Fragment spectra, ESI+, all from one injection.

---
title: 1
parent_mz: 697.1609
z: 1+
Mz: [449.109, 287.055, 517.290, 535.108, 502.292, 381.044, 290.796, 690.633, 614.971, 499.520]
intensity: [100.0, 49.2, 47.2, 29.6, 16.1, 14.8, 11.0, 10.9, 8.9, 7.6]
annotation: ["C21H21O11+", "C15H11O6+", null, "C24H23O14+ loss of C6H10O5", null, "C16H13O11+", null, null, null, null]
Call: Tentative composition C30H33O19+. (p = 0.83). Observed at 39.1 min. Collision energy 35.

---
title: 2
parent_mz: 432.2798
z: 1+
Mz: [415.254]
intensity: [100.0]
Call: Losses from the precursor: NH3 to 415.254. Observed at 39.2 min. Collision energy 35.

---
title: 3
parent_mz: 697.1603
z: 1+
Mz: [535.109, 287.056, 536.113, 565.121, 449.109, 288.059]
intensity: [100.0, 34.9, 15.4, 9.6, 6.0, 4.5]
annotation: ["C24H23O14+ loss of C6H10O5", "C15H11O6+", null, "C25H25O15+ loss of C5H8O4", "C21H21O11+", null]
Call: C30H33O19+; most likely C30H32O19 as [M+H]+. No structure assigned. (p = 0.87). Observed at 39.4 min. Collision energy 35.
Ranked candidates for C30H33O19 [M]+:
Cyanidin 3-(6''-malonylglucoside)-5-glucoside, O=C(O)CC(=O)OCC1OC(Oc2cc3c(OC4OC(CO)C(O)C(O)C4O)cc(O)cc3[o+]c2-c2ccc(O)c(O)c2)C(O)C(O)C1O 0.12
other 0.88

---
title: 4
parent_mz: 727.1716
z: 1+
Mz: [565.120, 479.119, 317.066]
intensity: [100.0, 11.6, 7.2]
annotation: ["C25H25O15+ loss of C6H10O5", "C22H23O12+", "C16H13O7+"]
Call: Tentative composition C31H35O20+. This scan alone may not settle the call. (p = 0.80). Observed at 39.8 min. Collision energy 35.

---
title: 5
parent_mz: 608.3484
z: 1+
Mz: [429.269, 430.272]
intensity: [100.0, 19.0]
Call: Tentative formulas, best first: C29H56NO8P2+ 0.43. Observed at 40.0 min. Collision energy 35.

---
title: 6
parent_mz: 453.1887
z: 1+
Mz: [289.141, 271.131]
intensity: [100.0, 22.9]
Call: Tentative formulas, best first: C24H30NaO7+ 0.32. Observed at 40.4 min. Collision energy 35.

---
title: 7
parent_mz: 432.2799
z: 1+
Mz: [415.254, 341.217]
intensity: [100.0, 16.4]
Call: Losses from the precursor: NH3 to 415.254, C3H9NO2 to 341.217. Tentative formulas, best first: C21H43N3O2PS+ 0.14. Observed at 40.6 min. Collision energy 35.

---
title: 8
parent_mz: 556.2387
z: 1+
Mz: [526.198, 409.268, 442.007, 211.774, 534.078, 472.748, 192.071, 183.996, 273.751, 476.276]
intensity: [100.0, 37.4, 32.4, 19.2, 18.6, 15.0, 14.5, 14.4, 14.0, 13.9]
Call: Tentative composition C26H38NO12+. This scan alone may not settle the call. Some main peaks are unassigned, so the spectrum may be mixed. Observed at 40.7 min. Collision energy 35.

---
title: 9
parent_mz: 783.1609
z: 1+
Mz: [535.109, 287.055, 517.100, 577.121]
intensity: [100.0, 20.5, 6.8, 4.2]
annotation: ["C24H23O14+", "C15H11O6+", "C24H21O13+", "C26H25O15+"]
Call: C33H35O22+; most likely C33H34O22 as [M+H]+. No structure assigned. (p = 0.76). Observed at 41.0 min. Collision energy 35.
Ranked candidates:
O=C(O)CC(=O)OCC1OC(Oc2cc(O)c3c(=O)cc(-c4ccc(O)c(OC5OC(COC(=O)CC(=O)O)C(O)C(O)C5O)c4)oc3c2)C(O)C(O)C1O as [M+H]+ (in silico) 0.10
O=C(O)CC(=O)OCC1OC(Oc2cc3c(OC4OC(COC(=O)CC(=O)O)C(O)C(O)C4O)cc(O)cc3[o+]c2-c2ccc(O)c(O)c2)C(O)C(O)C1O as [M]+ 0.08
other 0.82

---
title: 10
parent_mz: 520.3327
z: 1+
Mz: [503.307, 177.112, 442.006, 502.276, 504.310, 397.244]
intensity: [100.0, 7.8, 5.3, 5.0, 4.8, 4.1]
annotation: ["C22H47O12+ loss of NH3", "C8H17O4+ (piece *CCOCCOCCOCCO)", null, null, null, null]
Call: Likely undecaethylene glycol, OCCOCCOCCOCCOCCOCCOCCOCCOCCOCCOCCO (C22H46O12, [M+NH4]+). This scan alone may not settle the call. (p = 0.80). Observed at 41.5 min. Collision energy 35.
Ranked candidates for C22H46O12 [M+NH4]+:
undecaethylene glycol, OCCOCCOCCOCCOCCOCCOCCOCCOCCOCCOCCO 0.80
other 0.20

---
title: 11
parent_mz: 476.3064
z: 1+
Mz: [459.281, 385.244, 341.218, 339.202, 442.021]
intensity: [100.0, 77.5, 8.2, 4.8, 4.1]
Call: Losses from the precursor: NH3 to 459.281, C3H9NO2 to 385.244. Observed at 41.8 min. Collision energy 35.

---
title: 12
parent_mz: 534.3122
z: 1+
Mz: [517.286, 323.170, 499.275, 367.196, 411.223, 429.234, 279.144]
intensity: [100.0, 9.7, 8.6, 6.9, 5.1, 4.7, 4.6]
annotation: ["C22H45O13+ loss of NH3", null, "C22H43O12+ loss of H2O + NH3", null, null, "C18H37O11+ loss of C4H11NO2", "C12H23O7+"]
Call: Tentative composition C22H48NO13+. (p = 0.69). Observed at 42.1 min. Collision energy 35.

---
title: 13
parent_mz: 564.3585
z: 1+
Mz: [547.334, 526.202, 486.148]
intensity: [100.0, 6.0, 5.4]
annotation: ["C24H51O13+ loss of NH3", null, null]
Call: Likely dodecaethylene glycol, OCCOCCOCCOCCOCCOCCOCCOCCOCCOCCOCCOCCO (C24H50O13, [M+NH4]+). Likely class: Organooxygen compounds. This scan alone may not settle the call. (p = 0.76). Observed at 42.4 min. Collision energy 35.
Ranked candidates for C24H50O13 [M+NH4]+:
dodecaethylene glycol, OCCOCCOCCOCCOCCOCCOCCOCCOCCOCCOCCOCCO 0.76
other 0.24

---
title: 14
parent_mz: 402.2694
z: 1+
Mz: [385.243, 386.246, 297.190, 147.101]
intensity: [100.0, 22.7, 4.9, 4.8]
annotation: ["C17H37O9+ loss of NH3", null, "C13H29O7+ loss of C4H11NO2", "C7H15O3+"]
Call: [M+NH4]+ of C17H36O9; best candidate, uncertain: COCCOCCOCCOCCOCCOCCOCCOCCO. (p = 0.51). Observed at 42.8 min. Collision energy 35.
Ranked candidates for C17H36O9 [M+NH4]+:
COCCOCCOCCOCCOCCOCCOCCOCCO 0.51
other 0.49

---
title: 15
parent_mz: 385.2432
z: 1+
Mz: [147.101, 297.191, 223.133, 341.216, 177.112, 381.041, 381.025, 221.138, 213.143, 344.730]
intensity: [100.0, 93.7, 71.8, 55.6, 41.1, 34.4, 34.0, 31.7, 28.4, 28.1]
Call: Tentative composition C17H37O9+. Some main peaks are unassigned, so the spectrum may be mixed. Observed at 42.8 min. Collision energy 35.

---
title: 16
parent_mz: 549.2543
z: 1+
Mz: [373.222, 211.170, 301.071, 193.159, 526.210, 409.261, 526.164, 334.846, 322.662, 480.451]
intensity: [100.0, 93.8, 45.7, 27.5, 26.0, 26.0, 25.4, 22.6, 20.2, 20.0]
annotation: ["C19H33O7+ loss of C6H8O6", "C13H23O2+", "C16H13O6+", "C13H21O+", null, null, null, null, null, null]
Call: C25H41O13+; most likely C25H40O13 as [M+H]+. No structure assigned. (p = 0.80). Observed at 43.0 min. Collision energy 35.
Ranked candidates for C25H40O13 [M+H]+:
CC1=CC(=O)CC(C)(C)C1CCC(C)OC1OC(CO)C(O)C(O)C1OC1OC(C(=O)O)C(O)C(O)C1O 0.18
CC1=CC(=O)CC(C)(C)C1CCC(C)OC1OC(COC2OC(C(=O)O)C(O)C(O)C2O)C(O)C(O)C1O (in silico) 0.10
other 0.72

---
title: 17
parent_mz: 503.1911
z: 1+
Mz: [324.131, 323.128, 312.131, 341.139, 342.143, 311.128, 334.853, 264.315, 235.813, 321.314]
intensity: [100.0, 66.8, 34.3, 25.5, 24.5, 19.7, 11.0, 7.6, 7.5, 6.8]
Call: Tentative composition C26H31O10+. This scan alone may not settle the call. Observed at 43.4 min. Collision energy 35.

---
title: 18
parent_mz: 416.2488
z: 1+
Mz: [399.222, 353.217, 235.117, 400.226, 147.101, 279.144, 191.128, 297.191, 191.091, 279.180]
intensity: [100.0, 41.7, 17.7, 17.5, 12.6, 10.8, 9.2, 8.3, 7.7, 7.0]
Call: Losses from the precursor: NH3 to 399.222. Tentative formulas, best first: C17H38NO10+ 0.85. Top candidate: [M+NH4]+ of C17H34O10. Under C17H38NO10+: fragment formulas: 399.222 C17H35O10+, 353.217 C16H33O8+, 297.191 C13H29O7+, 279.180 C13H27O6+, 191.128 C9H19O4+, 191.091 C8H15O5+, 147.101 C7H15O3+. Observed at 43.6 min. Collision energy 35.

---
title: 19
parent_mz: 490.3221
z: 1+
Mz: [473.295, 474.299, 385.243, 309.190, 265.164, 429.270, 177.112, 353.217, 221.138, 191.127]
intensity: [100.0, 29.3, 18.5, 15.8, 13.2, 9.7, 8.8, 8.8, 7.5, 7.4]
annotation: ["C21H45O11+ loss of NH3", null, "C17H37O9+ loss of C4H11NO2", null, "C12H25O6+", "C19H41O10+ loss of C2H7NO", "C8H17O4+", null, "C10H21O5+", "C9H19O4+"]
Call: Tentative composition C21H48NO11+. The call may need more than this one scan. (p = 0.70). Observed at 44.9 min. Collision energy 35.
Ranked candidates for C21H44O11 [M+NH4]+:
COCCOCCOCCOCCOCCOCCOCCOCCOCCOCCO 0.40
other 0.60

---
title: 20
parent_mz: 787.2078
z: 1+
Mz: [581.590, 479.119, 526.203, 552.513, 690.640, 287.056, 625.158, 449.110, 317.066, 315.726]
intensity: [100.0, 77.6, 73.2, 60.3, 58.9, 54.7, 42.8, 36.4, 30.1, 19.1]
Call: Tentative composition C37H39O19+. Some main peaks are unassigned, so the spectrum may be mixed. Observed at 45.1 min. Collision energy 35.

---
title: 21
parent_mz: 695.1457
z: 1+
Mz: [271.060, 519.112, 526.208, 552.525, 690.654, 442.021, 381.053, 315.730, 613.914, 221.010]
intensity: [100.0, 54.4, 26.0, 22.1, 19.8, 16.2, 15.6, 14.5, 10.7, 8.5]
annotation: ["C15H11O5+", "C24H23O13+ loss of C6H8O6", null, null, null, "C13H14O17+•", null, null, null, null]
Call: Tentative composition C30H31O19+. (p = 0.59). Observed at 45.4 min. Collision energy 35.
Ranked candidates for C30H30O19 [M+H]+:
Apigenin 7-glucuronide-4'-(6''-malonylglucoside), O=C(O)CC(=O)OCC1OC(Oc2ccc(-c3cc(=O)c4c(O)cc(OC5OC(C(=O)O)C(O)C(O)C5O)cc4o3)cc2)C(O)C(O)C1O 0.10
other 0.90

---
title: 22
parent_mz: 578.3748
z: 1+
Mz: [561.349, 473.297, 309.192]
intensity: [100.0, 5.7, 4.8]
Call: Losses from the precursor: NH3 to 561.349. Observed at 46.6 min. Collision energy 35.

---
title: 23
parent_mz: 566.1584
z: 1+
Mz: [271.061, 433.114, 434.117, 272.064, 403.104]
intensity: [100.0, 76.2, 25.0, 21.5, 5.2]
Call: [M+H]+ of C26H28O14; a weak lead is Ambocin, O=c1c(-c2ccc(O)cc2)coc2cc(OC3OC(COC4OCC(O)(CO)C4O)C(O)C(O)C3O)cc(O)c12 or something close to it. What was isolated is the M+1 isotope of that ion. (p = 0.60). Observed at 46.7 min. Collision energy 35.

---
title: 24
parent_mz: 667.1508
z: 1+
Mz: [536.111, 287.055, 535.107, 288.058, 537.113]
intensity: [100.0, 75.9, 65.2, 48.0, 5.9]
annotation: [null, "C15H11O6+", "C24H23O14+ loss of C5H8O4", null, null]
Call: Composition C29H31O18+; not identified further. (p = 0.99). Observed at 46.8 min. Collision energy 35.

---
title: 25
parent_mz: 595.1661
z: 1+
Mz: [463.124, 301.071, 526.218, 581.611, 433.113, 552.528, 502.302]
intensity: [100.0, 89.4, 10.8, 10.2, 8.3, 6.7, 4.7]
annotation: ["C22H23O11+ loss of C5H8O4", "C16H13O6+", null, null, "C21H21O10+ loss of C6H10O5", null, null]
Call: Composition C27H31O15+; not identified further. This scan alone may not settle the call. (p = 0.96). Observed at 47.3 min. Collision energy 35.
Ranked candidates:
Peonidin 3-O-sambubioside, COc1cc(-c2[o+]c3cc(O)cc(O)c3cc2OC2OC(CO)C(O)C(O)C2OC2OCC(O)C(O)C2O)ccc1O as [M]+ 0.04
COc1cc(-c2[o+]c3cc(O)cc(O)c3cc2OC2OC(CO)C(OC3OC(CO)C(O)C3O)C(O)C2O)ccc1O as [M]+ 0.03
COc1ccc(-c2cc(=O)c3c(O)cc(OC4OC(CO)C(OC5OCC(O)C(O)C5O)C(O)C4O)cc3o2)cc1O as [M+H]+ 0.03
other 0.90

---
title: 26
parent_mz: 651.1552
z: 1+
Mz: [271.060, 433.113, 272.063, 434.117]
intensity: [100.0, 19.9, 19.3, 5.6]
annotation: ["C15H11O5+", "C21H21O10+", null, null]
Call: Tentative composition C29H31O17+. (p = 0.81). Observed at 47.5 min. Collision energy 35.
Ranked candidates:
Apigenin 7-O-(6''-malonyl-apiosyl-glucoside), O=C(O)CC(=O)OCC1OC(OCC2OC(Oc3cc(O)c4c(=O)cc(-c5ccc(O)cc5)oc4c3)C(O)C(O)C2O)C(O)C1O as [M+H]+ 0.12
O=C(O)CC(=O)OCC1OC(Oc2cc3c(O)cc(O)cc3[o+]c2-c2ccc(O)cc2)C(OC2OCC(O)C(O)C2O)C(O)C1O as [M]+ 0.05
Malonylapiin, O=C(O)CC(=O)OCC1OC(Oc2cc(O)c3c(=O)cc(-c4ccc(O)cc4)oc3c2)C(OC2OCC(O)(CO)C2O)C(O)C1O as [M+H]+ 0.03
other 0.80

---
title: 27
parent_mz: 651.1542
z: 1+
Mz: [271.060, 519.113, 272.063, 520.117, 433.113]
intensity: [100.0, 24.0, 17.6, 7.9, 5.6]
annotation: ["C15H11O5+", "C24H23O13+ loss of C5H8O4", null, null, "C21H21O10+"]
Call: C29H31O17+; most likely C29H30O17 as [M+H]+. No structure assigned. (p = 0.71). Observed at 48.2 min. Collision energy 35.

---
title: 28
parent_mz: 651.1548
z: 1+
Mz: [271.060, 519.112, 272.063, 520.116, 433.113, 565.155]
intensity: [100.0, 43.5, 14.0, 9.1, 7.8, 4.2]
annotation: ["C15H11O5+", "C24H23O13+ loss of C5H8O4", null, null, "C21H21O10+", "C26H29O14+ loss of C3H2O3"]
Call: C29H31O17+; most likely C29H30O17 as [M+H]+. No structure assigned. (p = 0.83). Observed at 48.7 min. Collision energy 35.

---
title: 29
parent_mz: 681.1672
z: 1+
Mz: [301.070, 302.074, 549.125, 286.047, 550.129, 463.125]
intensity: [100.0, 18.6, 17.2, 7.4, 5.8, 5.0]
annotation: ["C16H13O6+", null, "C25H25O14+ loss of C5H8O4", null, null, "C22H23O11+"]
Call: C30H33O18+; most likely C30H32O18 as [M+H]+. No structure assigned. (p = 0.79). Observed at 48.8 min. Collision energy 35.

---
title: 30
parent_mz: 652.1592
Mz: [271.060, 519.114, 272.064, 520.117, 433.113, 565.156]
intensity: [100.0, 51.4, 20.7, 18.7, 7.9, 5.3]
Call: Composition C29H31O17+; not identified further. What was isolated is the M+1 isotope of that ion. (p = 0.98) The spectrum may be mixed. Observed at 49.3 min. Collision energy 35.

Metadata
Listed for the study as a whole: Petroselinum crispum, blank sample
Acquired on: LTQ-FT (Thermo Fisher Scientific)
Run details: organism: Petroselinum crispum; treatment: greenhouse grown, 15N labeled; cultivar: Paramount; tissue: shoot
Data set: LC-MS analysis of parsley
